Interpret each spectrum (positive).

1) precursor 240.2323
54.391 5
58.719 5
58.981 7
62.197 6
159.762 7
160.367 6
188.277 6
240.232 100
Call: The ion is C15H30NO+. A better scan would help confirm this. Retention 2.3 min.

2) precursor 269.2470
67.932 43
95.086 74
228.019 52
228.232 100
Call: Ion formula probably C17H33O2+. Retention 10.6 min.

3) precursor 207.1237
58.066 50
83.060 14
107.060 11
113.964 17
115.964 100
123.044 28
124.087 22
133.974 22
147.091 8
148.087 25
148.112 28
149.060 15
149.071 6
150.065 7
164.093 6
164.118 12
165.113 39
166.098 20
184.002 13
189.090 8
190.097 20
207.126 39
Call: Ion formula probably C10H15N4O+. Retention 5.8 min.

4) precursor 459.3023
54.021 6
57.070 28 C4H9+
77.111 7
82.030 6
101.971 8
132.064 7
164.813 6
235.051 46 C12H12O3P+
249.797 6
291.114 68 C16H20O3P+
298.035 6
347.177 100 C20H28O3P+
347.209 6
348.180 10
Call: Likely formula C28H43O3P ([M+H]+, ion C28H44O3P+). Likely class: Benzene and substituted derivatives. Retention 3.0 min.
Ranked candidates for C28H43O3P [M+H]+: bis(2,4-ditert-butylphenyl) hydrogen phosphite, CC(C)(C)c1ccc(OP(O)Oc2ccc(C(C)(C)C)cc2C(C)(C)C)c(C(C)(C)C)c1: 0.29; bis(3,5-ditert-butylphenyl) hydrogen phosphite, CC(C)(C)c1cc(OP(O)Oc2cc(C(C)(C)C)cc(C(C)(C)C)c2)cc(C(C)(C)C)c1: 0.03; bis(3,4-ditert-butylphenyl) hydrogen phosphite, CC(C)(C)c1ccc(OP(O)Oc2ccc(C(C)(C)C)c(C(C)(C)C)c2)cc1C(C)(C)C: 0.03; other: 0.65

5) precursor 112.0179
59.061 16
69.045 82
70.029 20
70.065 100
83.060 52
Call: Unknown. Retention 5.7 min.

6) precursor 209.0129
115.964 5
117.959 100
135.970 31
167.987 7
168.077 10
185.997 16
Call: Likely inorganic or metal-containing ion. Retention 4.5 min.

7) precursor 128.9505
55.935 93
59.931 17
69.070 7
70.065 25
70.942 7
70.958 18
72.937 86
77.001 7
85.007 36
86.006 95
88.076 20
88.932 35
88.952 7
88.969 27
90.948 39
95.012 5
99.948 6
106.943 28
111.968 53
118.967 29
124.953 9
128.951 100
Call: Likely inorganic or metal-containing ion. Retention 10.3 min.

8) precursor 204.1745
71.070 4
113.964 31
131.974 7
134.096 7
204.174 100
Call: Ion formula probably C14H22N+. A better scan would help confirm this. Retention 4.1 min.

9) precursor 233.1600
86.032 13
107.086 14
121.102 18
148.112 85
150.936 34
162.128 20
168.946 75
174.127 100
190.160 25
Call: No annotation. Retention 10.6 min.

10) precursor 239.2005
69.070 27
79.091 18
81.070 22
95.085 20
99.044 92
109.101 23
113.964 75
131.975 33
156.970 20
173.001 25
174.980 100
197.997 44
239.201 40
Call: The ion is C15H27O2+. A better scan would help confirm this. Retention 2.6 min.

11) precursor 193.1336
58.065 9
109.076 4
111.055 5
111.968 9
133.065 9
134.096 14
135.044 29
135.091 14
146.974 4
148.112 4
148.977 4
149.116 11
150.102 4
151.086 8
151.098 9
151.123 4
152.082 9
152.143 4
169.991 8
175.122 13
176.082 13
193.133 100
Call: Ion formula probably C11H17N2O+. Retention 5.8 min.

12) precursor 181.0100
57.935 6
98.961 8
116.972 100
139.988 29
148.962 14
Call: Likely inorganic or metal-containing ion. Retention 3.0 min.

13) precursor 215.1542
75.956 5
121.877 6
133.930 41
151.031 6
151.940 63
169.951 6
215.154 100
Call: Likely inorganic or metal-containing ion. Retention 3.5 min.

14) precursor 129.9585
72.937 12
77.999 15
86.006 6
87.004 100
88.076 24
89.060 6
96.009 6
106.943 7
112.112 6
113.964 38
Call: Unassigned. Retention 2.7 min.

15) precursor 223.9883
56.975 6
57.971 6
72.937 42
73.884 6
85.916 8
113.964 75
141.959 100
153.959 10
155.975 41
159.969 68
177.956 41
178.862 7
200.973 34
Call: Likely inorganic or metal-containing ion. Retention 6.1 min.

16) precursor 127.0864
58.066 18 C3H8N+
59.061 64 C2H7N2+
60.045 6 C2H6NO+
68.050 21 C4H6N+
69.034 19 C4H5O+
69.070 22 C5H9+
82.065 6 C5H8N+
83.060 9 C4H7N2+
84.056 14
85.040 3 C3H5N2O+
85.053 3
85.059 16
85.076 35 C4H9N2+
86.035 7
86.060 14 C4H8NO+
86.096 9
97.076 3 C5H9N2+
99.092 9 C5H11N2+
109.076 4 C6H9N2+
110.096 5
116.972 3
127.087 100 precursor
Call: Likely formula C6H10N2O ([M+H]+, ion C6H11N2O+). Retention 5.8 min.
Ranked candidates for C6H10N2O [M+H]+: 2,4-dimethyl-4,5-dihydro-1H-pyrimidin-6-one, CC1=NC(C)CC(=O)N1: 0.45; 2-methyl-1,4,5,6-tetrahydro-1,3-diazepin-7-one, CC1=NCCCC(=O)N1: 0.06; other: 0.49

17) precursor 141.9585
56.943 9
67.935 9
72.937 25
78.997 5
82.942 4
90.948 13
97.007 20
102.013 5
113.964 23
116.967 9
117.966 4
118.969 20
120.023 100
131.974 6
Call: Likely inorganic or metal-containing ion. Retention 7.9 min.

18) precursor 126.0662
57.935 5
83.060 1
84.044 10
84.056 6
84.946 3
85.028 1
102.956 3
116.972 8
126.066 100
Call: [M+H]+ of C5H7N3O; best candidate, uncertain: 2-amino-4-hydroxy-6-methylpyrimidine, Cc1cc(O)nc(N)n1. Retention 5.1 min.

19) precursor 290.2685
56.050 6 C3H6N+
57.070 4 C4H9+
58.066 5 C3H8N+
71.086 2 C5H11+
74.060 8 C3H8NO+
88.076 11 C4H10NO+
118.086 4 C5H12NO2+
122.081 9 C4H12NO3+
242.248 41 C15H32NO+
243.251 2
272.258 2 C16H34NO2+
290.268 100 precursor
Call: [M+H]+ of C16H35NO3; a weak lead is N,N-bis(2-hydroxyethyl)dodecan-1-amine oxide, CCCCCCCCCCCC[N+]([O-])(CCO)CCO or something close to it. Likely class: Organonitrogen compounds. Retention 2.3 min.
Ranked candidates for C16H35NO3 [M+H]+: N,N-bis(2-hydroxyethyl)dodecan-1-amine oxide, CCCCCCCCCCCC[N+]([O-])(CCO)CCO: 0.31; other: 0.69

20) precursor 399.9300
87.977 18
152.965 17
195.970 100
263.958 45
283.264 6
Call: Likely inorganic or metal-containing ion. Retention 5.8 min.

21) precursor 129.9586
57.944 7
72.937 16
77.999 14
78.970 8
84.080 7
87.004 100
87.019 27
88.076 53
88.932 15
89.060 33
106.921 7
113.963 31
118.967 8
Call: No confident match or formula. Retention 3.1 min.

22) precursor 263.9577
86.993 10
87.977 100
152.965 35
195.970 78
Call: Likely inorganic or metal-containing ion. Retention 5.8 min.

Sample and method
Mass spectrometer: Q Exactive
Study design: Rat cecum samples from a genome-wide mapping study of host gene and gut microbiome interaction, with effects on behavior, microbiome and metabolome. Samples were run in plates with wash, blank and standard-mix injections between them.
Run type: blank
Method: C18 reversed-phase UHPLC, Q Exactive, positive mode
Study: SEED - Rat Cecum
